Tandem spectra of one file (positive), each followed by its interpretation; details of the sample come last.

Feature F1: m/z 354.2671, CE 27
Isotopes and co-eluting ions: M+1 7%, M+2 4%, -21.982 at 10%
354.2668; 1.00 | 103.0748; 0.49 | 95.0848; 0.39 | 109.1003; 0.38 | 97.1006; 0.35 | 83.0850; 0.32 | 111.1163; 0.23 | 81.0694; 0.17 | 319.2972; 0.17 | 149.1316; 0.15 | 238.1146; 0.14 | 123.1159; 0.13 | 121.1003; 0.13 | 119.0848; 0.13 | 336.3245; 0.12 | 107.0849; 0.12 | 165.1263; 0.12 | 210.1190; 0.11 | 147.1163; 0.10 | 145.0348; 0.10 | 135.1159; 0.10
Ion formula probably C19H38NaO4+. What was isolated is the M+1 isotope of that ion. Estimated probability 0.67. Retention 356 s.

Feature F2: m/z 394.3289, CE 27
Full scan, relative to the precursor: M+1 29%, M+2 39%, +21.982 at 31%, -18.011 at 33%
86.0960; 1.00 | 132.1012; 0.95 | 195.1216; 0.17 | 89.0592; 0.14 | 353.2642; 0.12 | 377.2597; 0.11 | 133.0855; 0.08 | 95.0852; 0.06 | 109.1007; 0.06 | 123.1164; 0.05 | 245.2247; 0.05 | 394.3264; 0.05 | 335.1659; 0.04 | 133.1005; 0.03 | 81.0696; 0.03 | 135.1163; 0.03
Main product ions: 132.1012 C6H14NO2+, 86.0960 C5H12N+. Probably FA 18:2 amide of leucine, C24H43NO3, as [M+H]+. Estimated probability 0.75. Retention 355 s.

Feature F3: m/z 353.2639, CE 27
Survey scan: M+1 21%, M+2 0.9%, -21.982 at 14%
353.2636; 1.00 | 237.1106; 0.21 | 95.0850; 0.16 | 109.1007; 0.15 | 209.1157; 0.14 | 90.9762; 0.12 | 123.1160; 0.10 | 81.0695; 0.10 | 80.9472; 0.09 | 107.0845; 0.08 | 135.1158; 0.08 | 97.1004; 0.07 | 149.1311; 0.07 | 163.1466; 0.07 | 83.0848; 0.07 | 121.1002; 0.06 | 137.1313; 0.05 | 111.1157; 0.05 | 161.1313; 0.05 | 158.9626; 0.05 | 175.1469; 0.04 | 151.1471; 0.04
Ion formula probably C19H38NaO4+. A better scan would help confirm this. Estimated probability 0.68. Retention 355 s.

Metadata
Source: Helicoverpa armigera
Mass spectrometer: Thermo Fusion Tribrid Orbitrap
Sample metadata: treatment: artificial diet (control); medium: artificial diet; method: positive mode; time: mid response (12-24 h); material: whole larvae; sample source: Mid
Study: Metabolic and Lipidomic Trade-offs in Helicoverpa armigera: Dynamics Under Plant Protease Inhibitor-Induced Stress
